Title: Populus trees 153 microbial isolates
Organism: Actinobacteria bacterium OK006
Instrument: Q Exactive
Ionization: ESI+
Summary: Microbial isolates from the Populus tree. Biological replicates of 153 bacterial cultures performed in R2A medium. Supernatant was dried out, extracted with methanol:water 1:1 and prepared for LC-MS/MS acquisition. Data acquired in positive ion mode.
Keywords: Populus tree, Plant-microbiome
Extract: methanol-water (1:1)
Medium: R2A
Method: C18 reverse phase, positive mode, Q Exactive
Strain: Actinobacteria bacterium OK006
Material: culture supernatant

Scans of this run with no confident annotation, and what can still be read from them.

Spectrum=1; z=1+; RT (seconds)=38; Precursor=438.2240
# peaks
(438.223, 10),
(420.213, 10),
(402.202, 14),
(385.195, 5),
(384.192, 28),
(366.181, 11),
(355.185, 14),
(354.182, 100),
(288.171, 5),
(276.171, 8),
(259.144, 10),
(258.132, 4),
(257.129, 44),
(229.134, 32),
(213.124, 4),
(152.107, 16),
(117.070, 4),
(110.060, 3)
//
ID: C21H32N3O7+; most likely C21H31N3O7 as [M+H]+. No structure assigned. (p = 0.75).
Peaks: 438.223 = precursor | 420.213 = C21H30N3O6+ (H2O lost) | 402.202 = C21H28N3O5+ (2 H2O lost) | 384.192 = C21H26N3O4+ (3 H2O lost) | 366.181 = C21H24N3O3+ (H8O4 lost) | 354.182 = C20H24N3O3+ (CH8O4 lost) | 288.171 = C16H22N3O2+ (C5H10O5 lost) | 276.171 = C15H22N3O2+ (C6H10O5 lost) | 259.144 = C15H19N2O2+ (C6H13NO5 lost) | 257.129 = C15H17N2O2+ (C6H15NO5 lost) | 229.134 = C14H17N2O+ | 213.124 = C10H17N2O3+ | 152.107 = C9H14NO+

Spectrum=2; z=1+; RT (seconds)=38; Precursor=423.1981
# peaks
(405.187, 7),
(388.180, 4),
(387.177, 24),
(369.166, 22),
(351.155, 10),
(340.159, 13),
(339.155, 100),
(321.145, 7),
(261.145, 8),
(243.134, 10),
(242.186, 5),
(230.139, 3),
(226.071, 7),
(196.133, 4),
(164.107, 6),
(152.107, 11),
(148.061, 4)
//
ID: Best ion formula, uncertain: C17H31N2O10+. A better scan would help confirm this. (p = 0.69).
Peaks: 405.187 = C17H29N2O9+ (H2O lost) | 387.177 = C17H27N2O8+ (2 H2O lost) | 369.166 = C17H25N2O7+ (3 H2O lost) | 351.155 = C17H23N2O6+ (H8O4 lost) | 339.155 = C16H23N2O6+ (CH8O4 lost) | 321.145 = C16H21N2O5+ (CH10O5 lost) | 261.145 = C11H21N2O5+ (C6H10O5 lost) | 243.134 = C11H19N2O4+ (C6H12O6 lost) | 226.071 = C10H12NO5+ (C7H19NO5 lost) | 164.107 = C10H14NO+ | 152.107 = C9H14NO+

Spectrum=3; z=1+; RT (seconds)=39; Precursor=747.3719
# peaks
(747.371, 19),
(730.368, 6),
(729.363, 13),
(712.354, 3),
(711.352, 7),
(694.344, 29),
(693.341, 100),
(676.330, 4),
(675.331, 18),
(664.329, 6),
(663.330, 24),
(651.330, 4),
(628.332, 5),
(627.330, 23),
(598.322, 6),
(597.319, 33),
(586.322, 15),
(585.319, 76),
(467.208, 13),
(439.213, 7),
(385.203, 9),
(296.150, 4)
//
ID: Precursor loses H2O to 729.363, 3 H2O to 693.341, C6H10O5 to 585.319. Formula: undetermined. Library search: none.

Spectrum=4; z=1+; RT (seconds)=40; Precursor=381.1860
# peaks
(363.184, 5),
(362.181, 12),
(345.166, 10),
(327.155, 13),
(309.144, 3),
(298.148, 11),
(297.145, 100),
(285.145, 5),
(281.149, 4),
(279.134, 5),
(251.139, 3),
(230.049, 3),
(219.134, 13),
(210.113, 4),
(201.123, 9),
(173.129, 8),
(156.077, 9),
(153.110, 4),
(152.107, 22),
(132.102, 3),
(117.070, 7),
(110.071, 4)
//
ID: C15H29N2O9+; most likely C15H28N2O9 as [M+H]+. No structure assigned. (p = 0.84).
Peaks: 345.166 = C15H25N2O7+ (2 H2O lost) | 327.155 = C15H23N2O6+ (3 H2O lost) | 297.145 = C14H21N2O5+ (CH8O4 lost) | 285.145 = C13H21N2O5+ (C2H8O4 lost) | 279.134 = C14H19N2O4+ (CH10O5 lost) | 219.134 = C9H19N2O4+ (C6H10O5 lost) | 201.123 = C9H17N2O3+ (C6H12O6 lost) | 173.129 = C8H17N2O2+ | 152.107 = C9H14NO+ | 117.070 = C9H9+

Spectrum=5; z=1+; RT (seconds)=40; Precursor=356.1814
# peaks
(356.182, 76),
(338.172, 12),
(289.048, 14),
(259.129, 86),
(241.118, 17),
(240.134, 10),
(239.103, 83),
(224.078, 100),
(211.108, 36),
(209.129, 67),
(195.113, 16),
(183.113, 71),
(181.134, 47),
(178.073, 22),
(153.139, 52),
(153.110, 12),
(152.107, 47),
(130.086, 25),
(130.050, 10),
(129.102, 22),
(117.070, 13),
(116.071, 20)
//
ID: C16H26N3O6+; most likely C16H25N3O6 as [M+H]+. No structure assigned. (p = 0.97).
Peaks: 356.182 = precursor | 338.172 = C16H24N3O5+ (H2O lost) | 259.129 = C11H19N2O5+ (C5H7NO lost) | 241.118 = C11H17N2O4+ (C5H9NO2 lost) | 240.134 = C11H18N3O3+ (C5H8O3 lost) | 239.103 = C11H15N2O4+ (C5H11NO2 lost) | 211.108 = C10H15N2O3+ (C6H11NO3 lost) | 209.129 = C11H17N2O2+ (C5H9NO4 lost) | 195.113 = C10H15N2O2+ (C6H11NO4 lost) | 183.113 = C9H15N2O2+ (C7H11NO4 lost) | 181.134 = C10H17N2O+ (C6H9NO5 lost) | 153.139 = C9H17N2+ | 152.107 = C9H14NO+ | 130.086 = C6H12NO2+ | 130.050 = C5H8NO3+ | 129.102 = C6H13N2O+ | 117.070 = C9H9+ | 116.071 = C5H10NO2+

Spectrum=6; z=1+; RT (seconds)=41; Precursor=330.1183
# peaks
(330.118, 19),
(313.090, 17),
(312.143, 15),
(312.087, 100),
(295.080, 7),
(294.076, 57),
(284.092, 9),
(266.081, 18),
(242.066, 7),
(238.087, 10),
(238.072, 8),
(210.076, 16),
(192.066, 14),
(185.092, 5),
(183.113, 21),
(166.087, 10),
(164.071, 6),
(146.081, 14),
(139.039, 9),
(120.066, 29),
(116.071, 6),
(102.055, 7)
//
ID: Best ion formula, uncertain: C14H20NO8+.

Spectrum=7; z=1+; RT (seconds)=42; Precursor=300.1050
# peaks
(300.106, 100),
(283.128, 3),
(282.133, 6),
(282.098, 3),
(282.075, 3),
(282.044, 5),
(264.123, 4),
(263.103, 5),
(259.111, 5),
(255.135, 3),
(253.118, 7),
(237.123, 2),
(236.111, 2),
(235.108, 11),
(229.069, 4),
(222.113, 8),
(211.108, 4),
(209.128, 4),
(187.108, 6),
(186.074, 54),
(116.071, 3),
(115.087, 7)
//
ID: Small ions: 116.071 C5H10NO2+, 115.087 C5H11N2O+. Formula: undetermined. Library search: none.

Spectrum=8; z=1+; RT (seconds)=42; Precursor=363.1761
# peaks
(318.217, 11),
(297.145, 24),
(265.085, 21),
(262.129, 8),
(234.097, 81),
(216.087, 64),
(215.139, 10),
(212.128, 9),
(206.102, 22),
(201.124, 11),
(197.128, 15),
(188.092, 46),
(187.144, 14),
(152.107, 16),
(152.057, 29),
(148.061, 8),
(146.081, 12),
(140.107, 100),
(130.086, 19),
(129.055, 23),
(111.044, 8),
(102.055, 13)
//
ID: Best ion formula, uncertain: C15H27N2O8+. A better scan would help confirm this. (p = 0.74).
Peaks: 297.145 = C14H21N2O5+ (CH6O3 lost) | 262.129 = C11H20NO6+ (C4H7NO2 lost) | 234.097 = C9H16NO6+ (C6H11NO2 lost) | 216.087 = C9H14NO5+ (C6H13NO3 lost) | 215.139 = C10H19N2O3+ (C5H8O5 lost) | 212.128 = C11H18NO3+ (C4H9NO5 lost) | 206.102 = C8H16NO5+ (C7H11NO3 lost) | 201.124 = C9H17N2O3+ (C6H10O5 lost) | 197.128 = C10H17N2O2+ (C5H10O6 lost) | 188.092 = C8H14NO4+ (C7H13NO4 lost) | 187.144 = C9H19N2O2+ (C6H8O6 lost) | 152.107 = C9H14NO+ | 148.061 = C5H10NO4+ | 146.081 = C6H12NO3+ | 140.107 = C8H14NO+ | 130.086 = C6H12NO2+ | 129.055 = C6H9O3+ | 111.044 = C6H7O2+ | 102.055 = C4H8NO2+

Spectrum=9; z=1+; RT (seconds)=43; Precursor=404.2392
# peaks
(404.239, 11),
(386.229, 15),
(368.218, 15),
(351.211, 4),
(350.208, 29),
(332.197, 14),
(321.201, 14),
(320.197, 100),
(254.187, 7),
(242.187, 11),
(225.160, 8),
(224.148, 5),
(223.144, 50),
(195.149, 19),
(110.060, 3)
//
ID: C18H34N3O7+; most likely C18H33N3O7 as [M+H]+. No structure assigned. (p = 0.81).
Peaks: 404.239 = precursor | 386.229 = C18H32N3O6+ (H2O lost) | 368.218 = C18H30N3O5+ (2 H2O lost) | 350.208 = C18H28N3O4+ (3 H2O lost) | 332.197 = C18H26N3O3+ (H8O4 lost) | 320.197 = C17H26N3O3+ (CH8O4 lost) | 254.187 = C13H24N3O2+ (C5H10O5 lost) | 242.187 = C12H24N3O2+ (C6H10O5 lost) | 225.160 = C12H21N2O2+ (C6H13NO5 lost) | 223.144 = C12H19N2O2+ (C6H15NO5 lost) | 195.149 = C11H19N2O+

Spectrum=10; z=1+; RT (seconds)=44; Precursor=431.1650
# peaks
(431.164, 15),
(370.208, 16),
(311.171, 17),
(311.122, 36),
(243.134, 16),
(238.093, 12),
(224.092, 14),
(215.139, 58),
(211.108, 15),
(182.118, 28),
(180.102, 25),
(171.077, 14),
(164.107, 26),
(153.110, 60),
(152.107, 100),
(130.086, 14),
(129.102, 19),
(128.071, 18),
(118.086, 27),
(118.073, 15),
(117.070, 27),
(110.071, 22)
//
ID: C18H27N2O10+; most likely C18H26N2O10 as [M+H]+. No structure assigned. A better scan would help confirm this. (p = 0.85).
Peaks: 431.164 = precursor | 243.134 = C11H19N2O4+ (C7H8O6 lost) | 238.093 = C8H16NO7+ (C10H11NO3 lost) | 224.092 = C11H14NO4+ | 215.139 = C10H19N2O3+ | 211.108 = C10H15N2O3+ | 182.118 = C10H16NO2+ | 180.102 = C10H14NO2+ | 171.077 = C7H11N2O3+ | 164.107 = C10H14NO+ | 152.107 = C9H14NO+ | 130.086 = C6H12NO2+ | 129.102 = C6H13N2O+ | 128.071 = C6H10NO2+ | 118.086 = C5H12NO2+ | 117.070 = C9H9+

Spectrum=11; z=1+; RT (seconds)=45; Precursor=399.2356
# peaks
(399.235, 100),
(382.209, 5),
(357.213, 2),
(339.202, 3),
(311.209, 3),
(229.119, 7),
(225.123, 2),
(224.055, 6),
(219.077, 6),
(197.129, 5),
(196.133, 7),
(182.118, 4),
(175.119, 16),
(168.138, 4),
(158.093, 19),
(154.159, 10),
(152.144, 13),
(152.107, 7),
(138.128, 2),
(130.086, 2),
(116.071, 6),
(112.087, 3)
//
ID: C17H31N6O5+; most likely C17H30N6O5 as [M+H]+. No structure assigned. A better scan would help confirm this. (p = 0.91).
Peaks: 399.235 = precursor | 382.209 = C17H28N5O5+ (NH3 lost) | 357.213 = C16H29N4O5+ (CH2N2 lost) | 339.202 = C16H27N4O4+ (CH4N2O lost) | 229.119 = C10H17N2O4+ (C7H14N4O lost) | 225.123 = C11H17N2O3+ (C6H14N4O2 lost) | 224.055 = C10H10NO5+ (C7H21N5 lost) | 219.077 = C11H11N2O3+ (C6H20N4O2 lost) | 197.129 = C10H17N2O2+ | 196.133 = C11H18NO2+ | 182.118 = C10H16NO2+ | 175.119 = C6H15N4O2+ | 168.138 = C10H18NO+ | 158.093 = C6H12N3O2+ | 154.159 = C10H20N+ | 152.144 = C10H18N+ | 152.107 = C9H14NO+ | 138.128 = C9H16N+ | 130.086 = C6H12NO2+ | 116.071 = C5H10NO2+ | 112.087 = C5H10N3+

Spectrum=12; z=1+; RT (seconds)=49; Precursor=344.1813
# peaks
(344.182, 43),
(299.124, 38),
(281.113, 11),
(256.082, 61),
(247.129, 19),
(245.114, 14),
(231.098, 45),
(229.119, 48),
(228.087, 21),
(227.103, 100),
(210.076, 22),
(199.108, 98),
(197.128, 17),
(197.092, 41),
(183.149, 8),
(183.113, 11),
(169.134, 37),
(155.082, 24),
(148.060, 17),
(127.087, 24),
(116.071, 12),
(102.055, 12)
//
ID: [M+H]+ of C15H25N3O6; a weak lead is Pro-Glu-Val, CC(C)C(NC(=O)C(CCC(=O)O)NC(=O)C1CCCN1)C(=O)O or something close to it. (p = 0.52).
Peaks: 344.182 = precursor | 299.124 = C13H19N2O6+ (C2H7N lost) | 281.113 = C13H17N2O5+ (C2H9NO lost) | 256.082 = C11H14NO6+ (C4H12N2 lost) | 247.129 = C10H19N2O5+ (C5H7NO lost) | 245.114 = C10H17N2O5+ (C5H9NO lost) | 231.098 = C9H15N2O5+ (C6H11NO lost) | 229.119 = C10H17N2O4+ (C5H9NO2 lost) | 228.087 = C10H14NO5+ (C5H12N2O lost) | 227.103 = C10H15N2O4+ (C5H11NO2 lost) | 210.076 = C10H12NO4+ (C5H14N2O2 lost) | 199.108 = C9H15N2O3+ (C6H11NO3 lost) | 197.128 = C10H17N2O2+ (C5H9NO4 lost) | 197.092 = C9H13N2O3+ (C6H13NO3 lost) | 183.149 = C10H19N2O+ (C5H7NO5 lost) | 183.113 = C9H15N2O2+ (C6H11NO4 lost) | 169.134 = C9H17N2O+ (C6H9NO5 lost) | 155.082 = C7H11N2O2+ (C8H15NO4 lost) | 148.060 = C5H10NO4+ (C10H16N2O2 lost) | 127.087 = C6H11N2O+ | 116.071 = C5H10NO2+ | 102.055 = C4H8NO2+
Structure candidates for C15H25N3O6 [M+H]+, most likely first: Pro-Glu-Val, CC(C)C(NC(=O)C(CCC(=O)O)NC(=O)C1CCCN1)C(=O)O (0.43) | none of these (0.57)

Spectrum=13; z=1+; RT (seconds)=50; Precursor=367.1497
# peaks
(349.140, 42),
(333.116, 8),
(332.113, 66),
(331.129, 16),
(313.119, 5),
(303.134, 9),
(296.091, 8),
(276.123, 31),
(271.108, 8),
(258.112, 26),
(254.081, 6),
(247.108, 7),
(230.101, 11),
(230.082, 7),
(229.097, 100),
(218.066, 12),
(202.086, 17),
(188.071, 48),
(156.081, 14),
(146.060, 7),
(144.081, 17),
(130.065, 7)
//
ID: [M+H]+ of C17H22N2O7; probably 1-beta-D-Glucopyranosyl-L-tryptophan, NC(Cc1cn(C2OC(CO)C(O)C(O)C2O)c2ccccc12)C(=O)O or a near isomer. (p = 0.84).
Peaks: 349.140 = C17H21N2O6+ (H2O lost) | 332.113 = C17H18NO6+ (H2O + NH3 lost) | 331.129 = C17H19N2O5+ (2 H2O lost) | 313.119 = C17H17N2O4+ (3 H2O lost) | 303.134 = C16H19N2O4+ (CH2O2 + H2O lost) | 296.091 = C17H14NO4+ (H9NO3 lost) | 276.123 = C15H18NO4+ (C2H5NO3 lost) | 271.108 = C15H15N2O3+ (C2H8O4 lost) | 258.112 = C15H16NO3+ (C2H7NO4 lost) | 254.081 = C15H12NO3+ (C2H11NO4 lost) | 247.108 = C13H15N2O3+ (C4H8O4 lost) | 230.082 = C13H12NO3+ (C4H11NO4 lost) | 229.097 = C13H13N2O2+ (C4H10O5 lost) | 218.066 = C8H12NO6+ (C9H11NO lost) | 202.086 = C12H12NO2+ (C5H11NO5 lost) | 188.071 = C11H10NO2+ (C6H13NO5 lost) | 156.081 = C11H10N+ | 146.060 = C9H8NO+ | 144.081 = C10H10N+ | 130.065 = C9H8N+
Structure candidates for C17H22N2O7 [M+H]+, most likely first: Tryptophan 2-C-mannoside, NC(Cc1c(C2OC(CO)C(O)C(O)C2O)[nH]c2ccccc12)C(=O)O (0.30) | 1-beta-D-Glucopyranosyl-L-tryptophan, NC(Cc1cn(C2OC(CO)C(O)C(O)C2O)c2ccccc12)C(=O)O (0.22) | O=C(O)C1Cc2c([nH]c3ccccc23)C(C(O)C(O)C(O)C(O)CO)N1 (0.03) | none of these (0.45)

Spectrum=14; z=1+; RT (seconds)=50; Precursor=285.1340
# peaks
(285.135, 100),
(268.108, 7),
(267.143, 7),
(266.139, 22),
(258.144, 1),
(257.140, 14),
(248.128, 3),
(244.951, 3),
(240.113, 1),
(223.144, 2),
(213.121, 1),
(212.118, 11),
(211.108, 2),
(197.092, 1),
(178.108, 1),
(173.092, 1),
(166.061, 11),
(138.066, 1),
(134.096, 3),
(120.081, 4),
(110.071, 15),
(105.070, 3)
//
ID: Best ion formula, uncertain: C15H17N4O2+. (p = 0.70).
Peaks: 285.135 = precursor | 268.108 = C15H14N3O2+ (NH3 lost) | 257.140 = C14H17N4O+ (CO lost) | 240.113 = C14H14N3O+ (CH3NO lost) | 212.118 = C13H14N3+ (C2H3NO2 lost) | 166.061 = C7H8N3O2+ (C8H9N lost) | 138.066 = C6H8N3O+ (C9H9NO lost) | 134.096 = C9H12N+ (C6H5N3O2 lost) | 120.081 = C8H10N+ (C7H7N3O2 lost) | 110.071 = C5H8N3+ (C10H9NO2 lost) | 105.070 = C8H9+ (C7H8N4O2 lost)
Structure candidates for C15H16N4O2 [M+H]+, most likely first: CYCLO(-HIS-PHE), O=C1NC(Cc2cnc[nH]2)C(=O)NC1Cc1ccccc1 (0.34) | none of these (0.66)

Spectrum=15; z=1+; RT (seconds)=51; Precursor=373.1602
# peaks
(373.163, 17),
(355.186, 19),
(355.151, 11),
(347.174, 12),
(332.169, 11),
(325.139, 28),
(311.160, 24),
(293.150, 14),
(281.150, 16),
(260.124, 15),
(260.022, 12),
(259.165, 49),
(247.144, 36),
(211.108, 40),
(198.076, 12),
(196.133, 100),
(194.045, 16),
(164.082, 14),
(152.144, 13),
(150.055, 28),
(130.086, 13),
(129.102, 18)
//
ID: Precursor loses H2O to 355.151, C6H10O5 to 211.108. Candidate ion formulas, none certain: C16H25N2O8+, score 0.75. If right, neutral C16H24N2O8, [M+H]+. Assuming C16H25N2O8+: main product ions: 355.151 C16H23N2O7+, 325.139 C15H21N2O6+, 311.160 C15H23N2O5+, 293.150 C15H21N2O4+, 281.150 C14H21N2O4+, 259.165 C12H23N2O4+, 247.144 C14H19N2O2+, 211.108 C10H15N2O3+, 198.076 C9H12NO4+, 196.133 C11H18NO2+, 194.045 C9H8NO4+, 152.144 C10H18N+, 150.055 C8H8NO2+, 130.086 C6H12NO2+, 129.102 C6H13N2O+. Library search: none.

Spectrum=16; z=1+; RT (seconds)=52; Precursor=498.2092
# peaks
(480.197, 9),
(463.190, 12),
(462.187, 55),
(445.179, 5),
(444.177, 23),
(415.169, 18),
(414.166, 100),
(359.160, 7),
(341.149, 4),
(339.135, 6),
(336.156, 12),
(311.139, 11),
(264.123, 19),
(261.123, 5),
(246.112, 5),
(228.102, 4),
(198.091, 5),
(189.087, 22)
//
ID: C22H32N3O10+; most likely C22H31N3O10 as [M+H]+. No structure assigned. (p = 0.84).
Peaks: 480.197 = C22H30N3O9+ (H2O lost) | 462.187 = C22H28N3O8+ (2 H2O lost) | 444.177 = C22H26N3O7+ (3 H2O lost) | 414.166 = C21H24N3O6+ (CH8O4 lost) | 359.160 = C19H23N2O5+ (C3H9NO5 lost) | 339.135 = C19H19N2O4+ (C3H13NO6 lost) | 336.156 = C16H22N3O5+ (C6H10O5 lost) | 264.123 = C14H18NO4+ | 261.123 = C14H17N2O3+ | 246.112 = C14H16NO3+ | 198.091 = C13H12NO+ | 189.087 = C7H13N2O4+

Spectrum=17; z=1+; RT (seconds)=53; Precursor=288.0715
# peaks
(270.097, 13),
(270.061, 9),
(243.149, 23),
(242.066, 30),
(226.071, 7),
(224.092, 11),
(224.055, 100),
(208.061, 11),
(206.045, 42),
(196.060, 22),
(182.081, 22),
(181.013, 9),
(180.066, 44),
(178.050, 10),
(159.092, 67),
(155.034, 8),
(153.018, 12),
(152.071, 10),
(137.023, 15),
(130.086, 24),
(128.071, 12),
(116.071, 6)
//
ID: C11H14NO8+; most likely C11H13NO8 as [M+H]+. No structure assigned. Class: Carboxylic acids and derivatives. (p = 0.86).
Peaks: 270.061 = C11H12NO7+ (H2O lost) | 242.066 = C10H12NO6+ (CH2O2 lost) | 226.071 = C10H12NO5+ (CH2O3 lost) | 224.055 = C10H10NO5+ (CH2O2 + H2O lost) | 208.061 = C10H10NO4+ (CH4O4 lost) | 206.045 = C10H8NO4+ (CH6O4 lost) | 196.060 = C9H10NO4+ (C2H4O4 lost) | 182.081 = C9H12NO3+ (C2H2O5 lost) | 181.013 = C8H5O5+ (C3H9NO3 lost) | 180.066 = C9H10NO3+ (C2H4O5 lost) | 178.050 = C9H8NO3+ (C2H6O5 lost) | 155.034 = C7H7O4+ (C4H7NO4 lost) | 153.018 = C7H5O4+ (C4H9NO4 lost) | 152.071 = C8H10NO2+ (C3H4O6 lost) | 137.023 = C7H5O3+ (C4H9NO5 lost) | 128.071 = C6H10NO2+ (C5H4O6 lost) | 116.071 = C5H10NO2+ (C6H4O6 lost)

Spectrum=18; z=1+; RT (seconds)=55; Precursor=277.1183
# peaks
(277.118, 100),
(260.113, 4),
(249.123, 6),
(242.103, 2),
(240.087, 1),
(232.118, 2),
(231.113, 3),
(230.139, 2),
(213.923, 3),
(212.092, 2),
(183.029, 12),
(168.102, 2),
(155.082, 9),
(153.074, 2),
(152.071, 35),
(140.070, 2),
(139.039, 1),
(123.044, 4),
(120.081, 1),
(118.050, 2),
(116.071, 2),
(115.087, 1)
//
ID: [M+H]+ of C14H16N2O4; probably JS-3, O=C1NC(Cc2ccc(O)c(O)c2)C(=O)N2CCCC12 or a near isomer. (p = 0.71).
Peaks: 277.118 = precursor | 249.123 = C13H17N2O3+ (CO lost) | 231.113 = C13H15N2O2+ (CH2O2 lost) | 212.092 = C10H14NO4+ (C4H3N lost) | 168.102 = C9H14NO2+ (C5H3NO2 lost) | 155.082 = C7H11N2O2+ (C7H6O2 lost) | 152.071 = C8H10NO2+ (C6H7NO2 lost) | 140.070 = C7H10NO2+ (C7H7NO2 lost) | 123.044 = C7H7O2+ (C7H10N2O2 lost) | 118.050 = C4H8NO3+ (C10H9NO lost) | 116.071 = C5H10NO2+ (C9H7NO2 lost)
Structure candidates for C14H16N2O4 [M+H]+, most likely first: JS-3, O=C1NC(Cc2ccc(O)c(O)c2)C(=O)N2CCCC12 (0.71) | none of these (0.29)

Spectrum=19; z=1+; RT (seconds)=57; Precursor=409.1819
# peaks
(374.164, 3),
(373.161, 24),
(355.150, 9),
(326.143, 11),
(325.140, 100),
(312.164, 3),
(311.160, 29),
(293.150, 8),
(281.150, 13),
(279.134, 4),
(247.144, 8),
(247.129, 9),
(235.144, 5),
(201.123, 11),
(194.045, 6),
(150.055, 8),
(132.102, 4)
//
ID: C16H29N2O10+; most likely C16H28N2O10 as [M+H]+. No structure assigned. (p = 0.75).
Peaks: 373.161 = C16H25N2O8+ (2 H2O lost) | 355.150 = C16H23N2O7+ (3 H2O lost) | 325.140 = C15H21N2O6+ (CH8O4 lost) | 311.160 = C15H23N2O5+ (CH6O5 lost) | 293.150 = C15H21N2O4+ (CH8O6 lost) | 281.150 = C14H21N2O4+ (C2H8O6 lost) | 279.134 = C14H19N2O4+ (C2H10O6 lost) | 247.144 = C14H19N2O2+ (C2H10O8 lost) | 247.129 = C10H19N2O5+ (C6H10O5 lost) | 235.144 = C13H19N2O2+ (C3H10O8 lost) | 201.123 = C9H17N2O3+ | 194.045 = C9H8NO4+ | 150.055 = C8H8NO2+ | 132.102 = C6H14NO2+

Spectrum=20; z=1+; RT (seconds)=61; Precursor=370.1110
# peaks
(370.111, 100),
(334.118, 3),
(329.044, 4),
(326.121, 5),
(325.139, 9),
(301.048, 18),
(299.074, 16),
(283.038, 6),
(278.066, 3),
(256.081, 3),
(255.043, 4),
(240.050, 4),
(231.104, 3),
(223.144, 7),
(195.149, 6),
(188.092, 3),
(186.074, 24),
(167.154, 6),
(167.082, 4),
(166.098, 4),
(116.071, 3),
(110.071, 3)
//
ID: The ion is C14H21NNaO9+. Another ion of the same compound would help confirm this.

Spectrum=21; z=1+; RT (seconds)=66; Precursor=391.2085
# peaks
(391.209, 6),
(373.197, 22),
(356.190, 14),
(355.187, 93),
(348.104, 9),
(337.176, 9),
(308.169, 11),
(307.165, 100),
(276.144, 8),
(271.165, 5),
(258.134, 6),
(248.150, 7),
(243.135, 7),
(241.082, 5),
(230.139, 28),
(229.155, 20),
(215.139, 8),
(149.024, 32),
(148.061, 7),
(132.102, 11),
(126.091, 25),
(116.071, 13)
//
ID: Best ion formula, uncertain: C17H31N2O8+. (p = 0.76).
Peaks: 391.209 = precursor | 373.197 = C17H29N2O7+ (H2O lost) | 355.187 = C17H27N2O6+ (2 H2O lost) | 337.176 = C17H25N2O5+ (3 H2O lost) | 307.165 = C16H23N2O4+ (CH8O4 lost) | 276.144 = C12H22NO6+ (C5H9NO2 lost) | 271.165 = C13H23N2O4+ (C4H8O4 lost) | 258.134 = C12H20NO5+ (C5H11NO3 lost) | 248.150 = C11H22NO5+ (C6H9NO3 lost) | 243.135 = C11H19N2O4+ (C6H12O4 lost) | 230.139 = C11H20NO4+ (C6H11NO4 lost) | 229.155 = C11H21N2O3+ (C6H10O5 lost) | 215.139 = C10H19N2O3+ (C7H12O5 lost) | 149.024 = C8H5O3+ | 148.061 = C5H10NO4+ | 132.102 = C6H14NO2+ | 126.091 = C7H12NO+ | 116.071 = C5H10NO2+

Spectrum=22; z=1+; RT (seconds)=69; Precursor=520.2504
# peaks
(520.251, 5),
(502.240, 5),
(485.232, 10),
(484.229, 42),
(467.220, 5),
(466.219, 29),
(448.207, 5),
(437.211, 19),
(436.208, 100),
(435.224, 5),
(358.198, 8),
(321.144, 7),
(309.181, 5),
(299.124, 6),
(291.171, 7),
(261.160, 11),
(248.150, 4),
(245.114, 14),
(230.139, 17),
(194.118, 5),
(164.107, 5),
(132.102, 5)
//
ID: Best ion formula, uncertain: C22H38N3O11+. (p = 0.64).
Peaks: 520.251 = precursor | 502.240 = C22H36N3O10+ (H2O lost) | 484.229 = C22H34N3O9+ (2 H2O lost) | 466.219 = C22H32N3O8+ (3 H2O lost) | 448.207 = C22H30N3O7+ (H8O4 lost) | 436.208 = C21H30N3O7+ (CH8O4 lost) | 435.224 = C20H35O10+ (C2H3N3O lost) | 358.198 = C16H28N3O6+ (C6H10O5 lost) | 309.181 = C16H25N2O4+ | 299.124 = C13H19N2O6+ | 291.171 = C16H23N2O3+ | 261.160 = C15H21N2O2+ | 245.114 = C10H17N2O5+ | 230.139 = C11H20NO4+ | 194.118 = C11H16NO2+ | 164.107 = C10H14NO+ | 132.102 = C6H14NO2+
